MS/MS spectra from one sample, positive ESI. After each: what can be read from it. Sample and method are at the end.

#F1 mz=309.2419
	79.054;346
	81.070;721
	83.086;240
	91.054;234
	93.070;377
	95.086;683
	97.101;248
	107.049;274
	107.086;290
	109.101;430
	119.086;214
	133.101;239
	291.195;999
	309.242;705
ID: The ion is C19H33O3+. (p = 1.00). Observed at 692 s.
Peaks:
79.054: C6H7+
81.070: C6H9+
83.086: C6H11+
91.054: C7H7+
93.070: C7H9+
95.086: C7H11+
97.101: C7H13+
107.049: C7H7O+
107.086: C8H11+
109.101: C8H13+
119.086: C9H11+
133.101: C10H13+
309.242: precursor

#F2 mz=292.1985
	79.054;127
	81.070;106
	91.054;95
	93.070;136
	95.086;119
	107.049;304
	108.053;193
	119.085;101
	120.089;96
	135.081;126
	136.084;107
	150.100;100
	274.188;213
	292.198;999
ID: The ion is C18H27O3+. The selected precursor is its M+1 isotope peak. (p = 0.96). Observed at 683 s.

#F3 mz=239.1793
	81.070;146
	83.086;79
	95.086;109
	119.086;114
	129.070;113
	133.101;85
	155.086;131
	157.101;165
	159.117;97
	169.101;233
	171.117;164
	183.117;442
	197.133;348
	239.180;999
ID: Tentative composition C18H23+. (p = 0.77). Observed at 672 s.
Peaks:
81.070: C6H9+
83.086: C6H11+
95.086: C7H11+
119.086: C9H11+
129.070: C10H9+
133.101: C10H13+
155.086: C12H11+
157.101: C12H13+
159.117: C12H15+
169.101: C13H13+
171.117: C13H15+
183.117: C14H15+
197.133: C15H17+
239.180: precursor

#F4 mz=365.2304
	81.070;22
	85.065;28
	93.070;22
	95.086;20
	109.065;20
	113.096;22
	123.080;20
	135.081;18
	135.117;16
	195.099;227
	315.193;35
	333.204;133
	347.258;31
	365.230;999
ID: Mass differences fit CH4O to 333.204. Fragments with one fitting formula: 135.117 C10H15+, 135.081 C9H11O+, 113.096 C7H13O+, 109.065 C7H9O+, 95.086 C7H11+, 93.070 C7H9+, 85.065 C5H9O+, 81.070 C6H9+. Formula: undetermined. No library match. Observed at 694 s.

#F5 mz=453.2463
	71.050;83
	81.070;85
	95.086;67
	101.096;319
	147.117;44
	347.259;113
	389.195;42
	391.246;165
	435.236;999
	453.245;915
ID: C22H38NaO8+; most likely C22H38O8 as [M+Na]+. No structure assigned. (p = 0.80). Observed at 687 s.
Peaks:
71.050: C4H7O+
81.070: C6H9+
95.086: C7H11+
101.096: C6H13O+
147.117: C11H15+
391.246: C21H36NaO5+
435.236: C22H36NaO7+
453.245: precursor

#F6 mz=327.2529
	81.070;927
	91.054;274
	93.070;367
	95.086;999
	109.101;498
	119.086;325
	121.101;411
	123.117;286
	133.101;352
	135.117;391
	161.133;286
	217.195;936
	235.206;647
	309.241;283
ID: Tentatively the lipid MG 16:2 (C19H34O4, [M+H]+). (p = 0.68). Observed at 692 s.
Peaks:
81.070: C6H9+
91.054: C7H7+
93.070: C7H9+
95.086: C7H11+
109.101: C8H13+
119.086: C9H11+
121.101: C9H13+
123.117: C9H15+
133.101: C10H13+
135.117: C10H15+
161.133: C12H17+
217.195: C16H25+
235.206: C16H27O+
309.241: C19H33O3+

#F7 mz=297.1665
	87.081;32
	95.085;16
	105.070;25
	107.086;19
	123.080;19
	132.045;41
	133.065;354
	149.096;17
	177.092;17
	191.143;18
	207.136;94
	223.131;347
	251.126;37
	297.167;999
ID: Tentative composition C14H26NaO5+. Another ion of the same compound would help confirm this. (p = 0.51). Observed at 670 s.
Peaks:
87.081: C5H11O+
95.085: C7H11+
105.070: C8H9+
107.086: C8H11+
123.080: C8H11O+
133.065: C9H9O+
149.096: C10H13O+
177.092: C11H13O2+
191.143: C13H19O+
207.136: C11H20NaO2+
223.131: C11H20NaO3+
251.126: C12H20NaO4+
297.167: precursor

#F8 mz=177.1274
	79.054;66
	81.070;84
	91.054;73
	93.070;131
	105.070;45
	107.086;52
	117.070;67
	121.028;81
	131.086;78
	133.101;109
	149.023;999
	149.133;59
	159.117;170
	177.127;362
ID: The ion is C12H17O+. Another ion of the same compound would help confirm this. Much of the strong signal is not assigned to this ion. Observed at 655 s.

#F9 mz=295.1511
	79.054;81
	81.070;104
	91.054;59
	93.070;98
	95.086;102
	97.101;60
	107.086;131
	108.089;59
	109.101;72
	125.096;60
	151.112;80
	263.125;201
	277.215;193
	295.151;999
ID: Tentative composition C14H24NaO5+. Another ion of the same compound would help confirm this. (p = 0.85). Observed at 648 s.
Peaks:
79.054: C6H7+
81.070: C6H9+
91.054: C7H7+
93.070: C7H9+
95.086: C7H11+
97.101: C7H13+
107.086: C8H11+
109.101: C8H13+
125.096: C8H13O+
151.112: C10H15O+
263.125: C13H20NaO4+
295.151: precursor

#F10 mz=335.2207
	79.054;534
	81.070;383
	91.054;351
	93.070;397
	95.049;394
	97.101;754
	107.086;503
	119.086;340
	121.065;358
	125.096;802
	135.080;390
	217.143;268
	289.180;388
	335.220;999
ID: Tentative composition C18H32NaO4+. This scan alone may not settle the call. (p = 0.78). Observed at 679 s.
Peaks:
79.054: C6H7+
81.070: C6H9+
91.054: C7H7+
93.070: C7H9+
95.049: C6H7O+
97.101: C7H13+
107.086: C8H11+
119.086: C9H11+
121.065: C8H9O+
125.096: C8H13O+
135.080: C9H11O+
217.143: C11H21O4+
335.220: precursor

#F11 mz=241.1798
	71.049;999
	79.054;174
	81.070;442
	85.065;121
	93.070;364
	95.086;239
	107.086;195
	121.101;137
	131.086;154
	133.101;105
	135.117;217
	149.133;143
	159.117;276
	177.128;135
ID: C14H25O3+; most likely C14H24O3 as [M+H]+. No structure assigned. (p = 0.87). Observed at 681 s.
Peaks:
71.049: C4H7O+
79.054: C6H7+
81.070: C6H9+
85.065: C5H9O+
93.070: C7H9+
95.086: C7H11+
107.086: C8H11+
121.101: C9H13+
131.086: C10H11+
135.117: C10H15+
149.133: C11H17+
159.117: C12H15+
177.128: C12H17O+
Possible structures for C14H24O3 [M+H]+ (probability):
methyl 12-methoxydodeca-9,11-dienoate, COC=CC=CCCCCCCCC(=O)OC, p=0.21
none of these, p=0.79

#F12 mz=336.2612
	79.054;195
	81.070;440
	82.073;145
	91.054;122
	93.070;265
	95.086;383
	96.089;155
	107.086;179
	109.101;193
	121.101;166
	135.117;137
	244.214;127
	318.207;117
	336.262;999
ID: Tentatively the lipid MG 18:3 (C21H36O4, [M+H-H2O]+). The selected precursor is its M+1 isotope peak. (p = 0.56). Observed at 668 s.

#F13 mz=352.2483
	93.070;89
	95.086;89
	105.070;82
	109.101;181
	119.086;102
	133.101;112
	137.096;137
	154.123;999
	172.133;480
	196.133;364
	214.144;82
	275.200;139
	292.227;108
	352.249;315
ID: The ion is C20H34NO4+. This scan alone may not settle the call. (p = 0.97). Observed at 663 s.
Peaks:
93.070: C7H9+
95.086: C7H11+
105.070: C8H9+
109.101: C8H13+
119.086: C9H11+
133.101: C10H13+
137.096: C9H13O+
154.123: C9H16NO+
172.133: C9H18NO2+
196.133: C11H18NO2+
214.144: C11H20NO3+
275.200: C18H27O2+
292.227: C18H30NO2+
352.249: precursor

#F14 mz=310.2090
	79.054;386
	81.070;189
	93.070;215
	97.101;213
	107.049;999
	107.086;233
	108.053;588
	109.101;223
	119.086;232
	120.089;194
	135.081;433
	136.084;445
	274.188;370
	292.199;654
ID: The ion is C18H29O4+. The selected precursor is its M+1 isotope peak. (p = 0.95). Observed at 683 s.

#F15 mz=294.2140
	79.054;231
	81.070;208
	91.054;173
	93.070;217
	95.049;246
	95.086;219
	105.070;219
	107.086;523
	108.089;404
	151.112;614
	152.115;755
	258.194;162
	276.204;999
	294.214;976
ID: The ion is C18H29O3+. The selected precursor is its M+1 isotope peak. Observed at 694 s.

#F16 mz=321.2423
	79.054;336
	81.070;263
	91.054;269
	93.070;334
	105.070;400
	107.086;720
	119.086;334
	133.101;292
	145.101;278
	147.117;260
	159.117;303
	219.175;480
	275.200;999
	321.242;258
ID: Tentatively the lipid FA 18:4;O ethyl ester (C20H32O3, [M+H]+). (p = 0.68). Observed at 694 s.
Peaks:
79.054: C6H7+
81.070: C6H9+
91.054: C7H7+
93.070: C7H9+
105.070: C8H9+
107.086: C8H11+
119.086: C9H11+
133.101: C10H13+
145.101: C11H13+
147.117: C11H15+
159.117: C12H15+
219.175: C15H23O+
275.200: C18H27O2+
321.242: precursor

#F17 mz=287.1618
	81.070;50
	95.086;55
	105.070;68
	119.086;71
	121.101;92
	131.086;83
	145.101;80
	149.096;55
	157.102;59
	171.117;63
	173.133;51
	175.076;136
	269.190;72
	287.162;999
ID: Fragments with one fitting formula: 173.133 C13H17+, 145.101 C11H13+, 131.086 C10H11+, 121.101 C9H13+, 119.086 C9H11+, 105.070 C8H9+, 95.086 C7H11+, 81.070 C6H9+. Formula: undetermined. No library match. Observed at 690 s.

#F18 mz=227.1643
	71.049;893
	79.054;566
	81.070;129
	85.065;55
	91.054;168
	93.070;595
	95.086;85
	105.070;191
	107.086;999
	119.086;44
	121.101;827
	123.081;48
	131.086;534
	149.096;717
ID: C13H23O3+; most likely C13H22O3 as [M+H]+. No structure assigned. (p = 0.86). Observed at 658 s.
Peaks:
71.049: C4H7O+
79.054: C6H7+
81.070: C6H9+
85.065: C5H9O+
91.054: C7H7+
93.070: C7H9+
95.086: C7H11+
105.070: C8H9+
107.086: C8H11+
119.086: C9H11+
121.101: C9H13+
123.081: C8H11O+
131.086: C10H11+
149.096: C10H13O+

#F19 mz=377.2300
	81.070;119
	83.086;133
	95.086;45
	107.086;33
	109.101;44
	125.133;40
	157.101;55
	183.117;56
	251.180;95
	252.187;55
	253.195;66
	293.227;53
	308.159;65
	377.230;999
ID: Fragments with one fitting formula: 157.101 C12H13+, 125.133 C9H17+, 109.101 C8H13+, 107.086 C8H11+, 95.086 C7H11+, 83.086 C6H11+, 81.070 C6H9+. Candidate ion formulas, none certain: C26H33S+ (100% of fragment height). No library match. Observed at 687 s.

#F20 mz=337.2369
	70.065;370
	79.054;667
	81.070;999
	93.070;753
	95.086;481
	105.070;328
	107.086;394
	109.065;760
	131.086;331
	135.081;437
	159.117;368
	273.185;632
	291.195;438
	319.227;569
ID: Mass differences fit H2O to 319.227, C2H6O to 291.195. Fragments with one fitting formula: 159.117 C12H15+, 135.081 C9H11O+, 131.086 C10H11+, 109.065 C7H9O+, 107.086 C8H11+, 105.070 C8H9+, 95.086 C7H11+, 93.070 C7H9+, 81.070 C6H9+, 79.054 C6H7+, 70.065 C4H8N+. Formula: undetermined. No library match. Observed at 650 s.

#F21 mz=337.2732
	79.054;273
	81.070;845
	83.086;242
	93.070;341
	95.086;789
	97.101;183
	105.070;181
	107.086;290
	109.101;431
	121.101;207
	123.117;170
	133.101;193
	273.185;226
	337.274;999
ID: C21H37O3+; most likely C21H38O4 as [M+H-H2O]+. No structure assigned. (p = 0.86). Observed at 695 s.
Peaks:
79.054: C6H7+
81.070: C6H9+
83.086: C6H11+
93.070: C7H9+
95.086: C7H11+
97.101: C7H13+
105.070: C8H9+
107.086: C8H11+
109.101: C8H13+
121.101: C9H13+
123.117: C9H15+
133.101: C10H13+
337.274: precursor

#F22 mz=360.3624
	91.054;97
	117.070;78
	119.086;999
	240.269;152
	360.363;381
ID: Tentatively (4-ethylphenyl)methyl-dimethyl-tetradecylazanium, CCCCCCCCCCCCCC[N+](C)(C)Cc1ccc(CC)cc1 or a related isomer (C25H46N, [M]+). Class: Benzene and substituted derivatives. (p = 0.62). Observed at 667 s.
Peaks:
91.054: C7H7+
117.070: C9H9+
119.086: C9H11+
240.269: C16H34N+
360.363: precursor
Possible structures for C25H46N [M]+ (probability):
(4-ethylphenyl)methyl-dimethyl-tetradecylazanium, CCCCCCCCCCCCCC[N+](C)(C)Cc1ccc(CC)cc1, p=0.62
none of these, p=0.38

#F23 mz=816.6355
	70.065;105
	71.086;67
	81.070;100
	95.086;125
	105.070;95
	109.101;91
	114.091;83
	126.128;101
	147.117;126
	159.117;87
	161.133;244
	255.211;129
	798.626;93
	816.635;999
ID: Tentative composition C49H86NO8+. (p = 0.69). Observed at 648 s.
Peaks:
70.065: C4H8N+
71.086: C5H11+
81.070: C6H9+
95.086: C7H11+
105.070: C8H9+
109.101: C8H13+
114.091: C6H12NO+
126.128: C8H16N+
147.117: C11H15+
159.117: C12H15+
161.133: C12H17+
255.211: C19H27+
798.626: C49H84NO7+
816.635: precursor

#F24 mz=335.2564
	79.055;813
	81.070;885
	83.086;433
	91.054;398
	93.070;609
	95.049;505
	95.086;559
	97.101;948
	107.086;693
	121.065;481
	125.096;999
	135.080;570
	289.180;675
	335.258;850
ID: Tentative composition C21H35O3+. This scan alone may not settle the call. (p = 0.83). Observed at 677 s.
Peaks:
79.055: C6H7+
81.070: C6H9+
83.086: C6H11+
91.054: C7H7+
93.070: C7H9+
95.049: C6H7O+
95.086: C7H11+
97.101: C7H13+
107.086: C8H11+
121.065: C8H9O+
125.096: C8H13O+
135.080: C9H11O+
335.258: precursor

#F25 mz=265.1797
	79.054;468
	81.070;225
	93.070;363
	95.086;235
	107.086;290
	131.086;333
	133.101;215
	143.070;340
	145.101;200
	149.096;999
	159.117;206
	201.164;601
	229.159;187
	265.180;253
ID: Tentatively the lipid FA 16:4;O (C16H24O3, [M+H]+). (p = 0.56). Observed at 688 s.
Peaks:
79.054: C6H7+
81.070: C6H9+
93.070: C7H9+
95.086: C7H11+
107.086: C8H11+
131.086: C10H11+
133.101: C10H13+
143.070: C7H11O3+
145.101: C11H13+
149.096: C10H13O+
159.117: C12H15+
201.164: C15H21+
229.159: C16H21O+
265.180: precursor

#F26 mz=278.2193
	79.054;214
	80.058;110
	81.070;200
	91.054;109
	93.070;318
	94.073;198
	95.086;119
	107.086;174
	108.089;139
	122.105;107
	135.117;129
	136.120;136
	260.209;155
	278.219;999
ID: Tentative composition C18H29O2+. The selected precursor is its M+1 isotope peak. (p = 0.89). Observed at 664 s.

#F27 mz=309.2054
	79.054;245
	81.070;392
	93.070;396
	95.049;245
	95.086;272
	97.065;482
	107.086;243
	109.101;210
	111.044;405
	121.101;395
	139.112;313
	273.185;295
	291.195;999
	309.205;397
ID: Tentatively the lipid FA 18:4;O2 (C18H28O4, [M+H]+). (p = 0.55). Observed at 666 s.
Peaks:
79.054: C6H7+
81.070: C6H9+
93.070: C7H9+
95.049: C6H7O+
95.086: C7H11+
97.065: C6H9O+
107.086: C8H11+
109.101: C8H13+
111.044: C6H7O2+
121.101: C9H13+
139.112: C9H15O+
273.185: C18H25O2+
291.195: C18H27O3+
309.205: precursor

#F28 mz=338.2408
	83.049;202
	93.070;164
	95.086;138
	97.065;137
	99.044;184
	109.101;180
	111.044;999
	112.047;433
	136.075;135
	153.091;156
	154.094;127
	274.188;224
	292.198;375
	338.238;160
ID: The ion is C20H33O4+. The selected precursor is its M+1 isotope peak. (p = 0.97). Observed at 688 s.

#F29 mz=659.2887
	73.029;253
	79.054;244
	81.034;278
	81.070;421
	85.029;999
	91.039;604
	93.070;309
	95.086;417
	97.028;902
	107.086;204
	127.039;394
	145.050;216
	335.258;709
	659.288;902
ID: C29H48NaO15+; most likely C29H48O15 as [M+Na]+. No structure assigned. (p = 0.88). Observed at 665 s.
Peaks:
73.029: C3H5O2+
79.054: C6H7+
81.034: C5H5O+
81.070: C6H9+
85.029: C4H5O2+
91.039: C3H7O3+
93.070: C7H9+
95.086: C7H11+
97.028: C5H5O2+
107.086: C8H11+
127.039: C6H7O3+
145.050: C6H9O4+
335.258: C21H35O3+
659.288: precursor

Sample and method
Organism or sample type: Solanum lycopersicum
Mass spectrometer: Q Exactive
Study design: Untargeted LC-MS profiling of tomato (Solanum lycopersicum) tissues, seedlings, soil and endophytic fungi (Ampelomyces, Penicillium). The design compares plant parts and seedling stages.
Extract: methanol-water (1:1)
Time: 1 days post planting
Material: Seedling
Method: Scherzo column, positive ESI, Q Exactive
Dataset: Tomato Endophyte Positive Mode
